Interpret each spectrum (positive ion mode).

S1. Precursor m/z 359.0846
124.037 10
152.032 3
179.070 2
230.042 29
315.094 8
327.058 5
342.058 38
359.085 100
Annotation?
Neutral losses: NH3 to 342.058, CH4O to 327.058, C5H7NO3 to 230.042. Ranked ion formulas (unconfirmed): C13H19N4O4S2+ (score 0.11, explains 68%). RT 2.6 min.

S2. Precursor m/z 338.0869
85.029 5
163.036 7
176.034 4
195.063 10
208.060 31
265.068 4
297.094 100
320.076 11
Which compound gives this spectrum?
Neutral losses: H2O to 320.076. Small ions: 85.029 C4H5O2+. RT 3.0 min.

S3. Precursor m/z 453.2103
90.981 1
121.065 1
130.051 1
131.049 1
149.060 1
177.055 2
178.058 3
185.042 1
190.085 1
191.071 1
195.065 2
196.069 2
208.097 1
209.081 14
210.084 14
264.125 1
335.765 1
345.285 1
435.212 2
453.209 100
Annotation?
Tentative composition C21H34NaO9+. This ion alone may not settle the call. RT 2.9 min.

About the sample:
Sample origin: Stachytarpheta cayennensis
Mass spectrometer: Q Exactive
Preparation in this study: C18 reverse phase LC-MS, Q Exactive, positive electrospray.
Latitude and longitude as deposited: 21.63 N, 158.04 W
Method: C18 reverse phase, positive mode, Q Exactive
Extract: methanol-water (4:1)
Material: plant
Data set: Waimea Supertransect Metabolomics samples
